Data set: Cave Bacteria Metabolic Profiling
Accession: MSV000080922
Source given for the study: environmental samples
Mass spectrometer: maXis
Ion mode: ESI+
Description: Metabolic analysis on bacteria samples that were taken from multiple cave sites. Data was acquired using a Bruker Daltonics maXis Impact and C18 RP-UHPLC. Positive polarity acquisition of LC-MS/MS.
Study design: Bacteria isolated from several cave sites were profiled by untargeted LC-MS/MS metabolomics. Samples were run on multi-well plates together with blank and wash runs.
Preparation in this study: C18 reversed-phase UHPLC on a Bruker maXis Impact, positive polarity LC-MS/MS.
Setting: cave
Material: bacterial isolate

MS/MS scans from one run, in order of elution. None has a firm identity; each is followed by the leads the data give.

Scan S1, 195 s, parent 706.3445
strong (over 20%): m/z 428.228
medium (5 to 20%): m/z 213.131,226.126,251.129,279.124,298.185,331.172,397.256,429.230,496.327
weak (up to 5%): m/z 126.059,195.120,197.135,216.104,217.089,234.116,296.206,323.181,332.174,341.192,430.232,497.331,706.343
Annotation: Formula candidates: C33H56NO13S+, score 0.15.

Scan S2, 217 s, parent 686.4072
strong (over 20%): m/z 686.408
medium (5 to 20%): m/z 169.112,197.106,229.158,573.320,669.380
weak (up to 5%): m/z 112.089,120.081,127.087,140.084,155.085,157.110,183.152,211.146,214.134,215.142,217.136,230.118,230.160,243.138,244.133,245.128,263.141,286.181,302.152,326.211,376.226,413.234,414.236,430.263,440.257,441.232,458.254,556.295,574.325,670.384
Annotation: Losses from the precursor: NH3 to 669.380.

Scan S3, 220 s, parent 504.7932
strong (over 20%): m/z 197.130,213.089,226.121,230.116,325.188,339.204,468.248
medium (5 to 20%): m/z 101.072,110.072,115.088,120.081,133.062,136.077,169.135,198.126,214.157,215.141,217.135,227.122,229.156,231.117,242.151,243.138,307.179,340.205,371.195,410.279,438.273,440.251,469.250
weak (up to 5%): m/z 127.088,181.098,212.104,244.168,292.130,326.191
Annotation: Fragments with one fitting formula: 115.088 C5H11N2O+, 101.072 C4H9N2O+.

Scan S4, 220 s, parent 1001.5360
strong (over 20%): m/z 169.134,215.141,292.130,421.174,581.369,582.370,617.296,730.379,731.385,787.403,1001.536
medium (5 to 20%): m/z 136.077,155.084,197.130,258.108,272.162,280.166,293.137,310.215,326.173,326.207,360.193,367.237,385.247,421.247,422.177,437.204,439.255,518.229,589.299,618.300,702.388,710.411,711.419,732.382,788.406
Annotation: Likely formula C47H72N10O14 ([M+H]+, ion C47H73N10O14+). Class: Carboxylic acids and derivatives.
Annotated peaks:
- m/z 1001.536 C47H73N10O14+ (precursor)
- m/z 197.130 C10H17N2O2+
- m/z 169.134 C9H17N2O+
- m/z 155.084 C12H11+
- m/z 136.077 C8H10NO+
Candidates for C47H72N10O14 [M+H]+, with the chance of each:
- CC(C)CC(NC(=O)C(NC(=O)C1CCCN1C(=O)C(CCC(=O)O)NC(=O)C(CCC(N)=O)NC(=O)C(N)Cc1ccc(O)cc1)C(C)C)C(=O)NCC(=O)N1CCCC1C(=O)NC(C(=O)O)C(C)C 43%
- other 57%

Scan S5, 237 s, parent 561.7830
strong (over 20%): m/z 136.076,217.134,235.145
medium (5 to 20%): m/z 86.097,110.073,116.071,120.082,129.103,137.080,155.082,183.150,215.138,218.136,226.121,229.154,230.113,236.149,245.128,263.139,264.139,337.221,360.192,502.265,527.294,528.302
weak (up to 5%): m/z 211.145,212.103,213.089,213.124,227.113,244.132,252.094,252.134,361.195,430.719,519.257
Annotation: Fragments with one fitting formula: 116.071 C5H10NO2+, 86.097 C5H12N+.

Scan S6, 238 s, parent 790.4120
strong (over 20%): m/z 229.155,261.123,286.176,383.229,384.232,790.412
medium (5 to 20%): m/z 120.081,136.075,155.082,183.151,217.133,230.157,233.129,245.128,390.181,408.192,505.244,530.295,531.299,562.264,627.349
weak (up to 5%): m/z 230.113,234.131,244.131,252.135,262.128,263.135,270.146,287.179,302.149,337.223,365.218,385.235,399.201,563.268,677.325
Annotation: Likely CCC(C)C(NC(=O)C1CCCN1C(=O)CNC(=O)C1CCCN1C(=O)C(Cc1ccccc1)NC(=O)C1CCCN1C(=O)C(N)Cc1ccc(O)cc1)C(=O)O or a close isomer (C41H55N7O9, [M+H]+).
Annotated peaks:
- m/z 790.412 C41H56N7O9+ (precursor)
- m/z 261.123 C14H17N2O3+
- m/z 252.135 C12H18N3O3+
- m/z 245.128 C14H17N2O2+
- m/z 233.129 C13H17N2O2+
- m/z 229.155 C11H21N2O3+
- m/z 217.133 C13H17N2O+
- m/z 183.151 C10H19N2O+
- m/z 155.082 C7H11N2O2+
- m/z 136.075 C8H10NO+
- m/z 120.081 C8H10N+
Candidates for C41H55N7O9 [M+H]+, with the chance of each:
- CCC(C)C(NC(=O)C1CCCN1C(=O)CNC(=O)C1CCCN1C(=O)C(Cc1ccccc1)NC(=O)C1CCCN1C(=O)C(N)Cc1ccc(O)cc1)C(=O)O 72%
- other 28%

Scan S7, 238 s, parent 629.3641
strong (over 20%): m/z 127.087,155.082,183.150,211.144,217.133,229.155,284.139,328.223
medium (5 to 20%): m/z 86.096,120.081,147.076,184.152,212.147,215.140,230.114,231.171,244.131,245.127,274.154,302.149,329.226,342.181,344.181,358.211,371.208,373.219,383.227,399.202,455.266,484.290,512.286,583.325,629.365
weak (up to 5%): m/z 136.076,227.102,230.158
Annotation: Tentatively CCC(C)C(NC(=O)C1CCCN1C(=O)C(Cc1ccccc1)NC(=O)C1CCCN1C(=O)CN)C(=O)NC(C(=O)O)C(C)C or a related isomer (C32H48N6O7, [M+H]+). Class: Polypeptides.
Annotated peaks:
- m/z 629.365 C32H49N6O7+ (precursor)
- m/z 583.325 C30H43N6O6+
- m/z 512.286 C27H38N5O5+
- m/z 484.290 C26H38N5O4+
- m/z 344.181 C15H26N3O6+
- m/z 284.139 C16H18N3O2+
- m/z 231.171 C11H23N2O3+
- m/z 230.114 C9H16N3O4+
- m/z 229.155 C11H21N2O3+
- m/z 217.133 C13H17N2O+
- m/z 215.140 C10H19N2O3+
- m/z 211.144 C11H19N2O2+
- m/z 183.150 C10H19N2O+
- m/z 155.082 C7H11N2O2+
- m/z 147.076 C5H11N2O3+
- m/z 136.076 C8H10NO+
- m/z 127.087 C6H11N2O+
- m/z 120.081 C8H10N+
- m/z 86.096 C5H12N+
Candidates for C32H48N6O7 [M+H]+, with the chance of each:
- CCC(C)C(NC(=O)C1CCCN1C(=O)C(Cc1ccccc1)NC(=O)C1CCCN1C(=O)CN)C(=O)NC(C(=O)O)C(C)C 42%
- CC(C)CC(NC(=O)C1CCCN1C(=O)C(Cc1ccccc1)NC(=O)C1CCCN1C(=O)CN)C(=O)NC(C(=O)O)C(C)C (in silico) 7%
- other 51%

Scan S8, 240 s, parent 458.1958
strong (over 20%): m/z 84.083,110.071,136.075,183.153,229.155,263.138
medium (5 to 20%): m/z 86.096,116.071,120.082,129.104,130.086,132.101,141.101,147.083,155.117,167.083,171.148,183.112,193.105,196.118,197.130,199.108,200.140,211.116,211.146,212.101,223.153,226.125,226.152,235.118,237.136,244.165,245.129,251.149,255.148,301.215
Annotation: Fragments with one fitting formula: 116.071 C5H10NO2+, 86.096 C5H12N+.

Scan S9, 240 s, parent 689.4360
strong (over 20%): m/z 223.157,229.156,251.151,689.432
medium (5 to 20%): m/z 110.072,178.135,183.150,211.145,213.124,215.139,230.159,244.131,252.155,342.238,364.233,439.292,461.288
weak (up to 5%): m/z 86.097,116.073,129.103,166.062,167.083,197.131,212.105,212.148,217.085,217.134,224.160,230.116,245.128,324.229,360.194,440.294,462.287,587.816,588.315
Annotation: Likely formula C34H56N8O7 ([M+H]+, ion C34H57N8O7+).
Annotated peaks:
- m/z 689.432 C34H57N8O7+ (precursor)
- m/z 229.156 C11H21N2O3+
- m/z 213.124 C10H17N2O3+
- m/z 211.145 C11H19N2O2+
- m/z 183.150 C10H19N2O+
- m/z 178.135 C10H16N3+
- m/z 116.073 C5H10NO2+
- m/z 110.072 C5H8N3+
Candidates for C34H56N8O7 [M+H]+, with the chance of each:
- CC(C)CC(NC(=O)C1CCCN1C(=O)C(CC(C)C)NC(=O)C1CCCN1C(=O)C(CC(C)C)NC(=O)C(N)Cc1cnc[nH]1)C(=O)O 28%
- other 72%

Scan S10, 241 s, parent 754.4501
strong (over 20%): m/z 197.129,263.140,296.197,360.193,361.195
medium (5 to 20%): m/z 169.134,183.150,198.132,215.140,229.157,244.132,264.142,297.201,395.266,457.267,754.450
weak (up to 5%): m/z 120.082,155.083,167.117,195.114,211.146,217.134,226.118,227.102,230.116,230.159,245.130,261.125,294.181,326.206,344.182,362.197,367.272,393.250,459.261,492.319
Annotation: Likely formula C39H59N7O8 ([M+H]+, ion C39H60N7O8+). Class: Polypeptides.
Annotated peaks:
- m/z 754.450 C39H60N7O8+ (precursor)
- m/z 296.197 C15H26N3O3+
- m/z 217.134 C13H17N2O+
- m/z 215.140 C10H19N2O3+
- m/z 197.129 C10H17N2O2+
- m/z 195.114 C10H15N2O2+
- m/z 183.150 C10H19N2O+
- m/z 169.134 C9H17N2O+
- m/z 155.083 C7H11N2O2+
Candidates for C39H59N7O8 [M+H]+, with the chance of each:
- CC(C)C(N)C(=O)N1CCCC1C(=O)NC(C(=O)NC(C(=O)N1CCCC1C(=O)N1CCCC1C(=O)NC(Cc1ccccc1)C(=O)O)C(C)C)C(C)C (in silico) 12%
- other 88%

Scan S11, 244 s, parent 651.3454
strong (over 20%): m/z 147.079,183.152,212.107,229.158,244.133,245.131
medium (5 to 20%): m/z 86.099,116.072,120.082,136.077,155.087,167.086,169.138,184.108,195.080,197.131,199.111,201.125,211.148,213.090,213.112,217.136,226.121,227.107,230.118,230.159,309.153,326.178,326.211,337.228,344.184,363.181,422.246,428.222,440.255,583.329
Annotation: Ion formula probably C32H48N6NaO7+. Another ion of the same compound would help confirm this.
Annotated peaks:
- m/z 230.118 C14H16NO2+
- m/z 217.136 C13H17N2O+
- m/z 167.086 C13H11+
- m/z 155.087 C12H11+
- m/z 136.077 C8H10NO+
- m/z 120.082 C8H10N+
- m/z 116.072 C5H10NO2+

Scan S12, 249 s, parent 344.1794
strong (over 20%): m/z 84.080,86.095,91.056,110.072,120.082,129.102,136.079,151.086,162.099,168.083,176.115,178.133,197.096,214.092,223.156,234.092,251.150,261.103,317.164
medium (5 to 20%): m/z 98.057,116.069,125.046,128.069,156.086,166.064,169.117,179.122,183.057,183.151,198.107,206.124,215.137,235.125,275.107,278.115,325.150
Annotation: Losses from the precursor: C5H7NO3 to 215.137. Fragments with one fitting formula: 116.069 C5H10NO2+, 86.095 C5H12N+, 84.080 C5H10N+.

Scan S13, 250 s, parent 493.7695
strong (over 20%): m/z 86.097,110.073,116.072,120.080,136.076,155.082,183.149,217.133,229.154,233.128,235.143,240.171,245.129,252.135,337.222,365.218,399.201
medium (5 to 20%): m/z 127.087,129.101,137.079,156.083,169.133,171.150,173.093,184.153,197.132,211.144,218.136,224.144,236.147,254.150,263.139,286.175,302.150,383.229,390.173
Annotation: Fragments with one fitting formula: 116.072 C5H10NO2+, 86.097 C5H12N+.

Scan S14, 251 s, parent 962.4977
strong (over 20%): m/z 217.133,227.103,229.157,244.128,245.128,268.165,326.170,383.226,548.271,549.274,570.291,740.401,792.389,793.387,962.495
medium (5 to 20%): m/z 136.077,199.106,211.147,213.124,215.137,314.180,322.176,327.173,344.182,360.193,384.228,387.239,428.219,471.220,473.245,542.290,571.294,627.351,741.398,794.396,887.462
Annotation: Likely formula C48H67N9O12 ([M+H]+, ion C48H68N9O12+).
Annotated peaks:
- m/z 962.495 C48H68N9O12+ (precursor)
- m/z 887.462 C46H63N8O10+
- m/z 217.133 C13H17N2O+
- m/z 213.124 C10H17N2O3+
- m/z 211.147 C16H19+
- m/z 136.077 C8H10NO+
Candidates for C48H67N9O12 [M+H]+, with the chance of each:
- CC(NC(=O)C(N)C(C)C)C(=O)N1CCCC1C(=O)NC(Cc1ccccc1)C(=O)N1CCCC1C(=O)NC(CCC(=O)O)C(=O)NC(C(=O)NC(Cc1ccccc1)C(=O)NCC(=O)O)C(C)C (in silico) 14%
- other 86%

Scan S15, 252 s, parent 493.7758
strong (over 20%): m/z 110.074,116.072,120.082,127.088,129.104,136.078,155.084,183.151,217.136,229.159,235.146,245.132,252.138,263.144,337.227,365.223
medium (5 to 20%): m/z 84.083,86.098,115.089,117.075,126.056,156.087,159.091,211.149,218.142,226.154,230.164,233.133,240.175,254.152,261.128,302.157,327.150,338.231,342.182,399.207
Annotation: Fragments with one fitting formula: 116.072 C5H10NO2+, 86.098 C5H12N+.

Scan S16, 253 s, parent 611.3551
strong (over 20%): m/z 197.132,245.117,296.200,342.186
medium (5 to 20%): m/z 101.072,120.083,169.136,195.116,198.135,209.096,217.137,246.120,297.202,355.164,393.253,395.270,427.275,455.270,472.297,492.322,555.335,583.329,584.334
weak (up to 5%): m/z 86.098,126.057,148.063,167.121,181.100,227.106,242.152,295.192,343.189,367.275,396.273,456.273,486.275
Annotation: Losses from the precursor: C2H4 to 583.329. Fragments with one fitting formula: 101.072 C4H9N2O+.
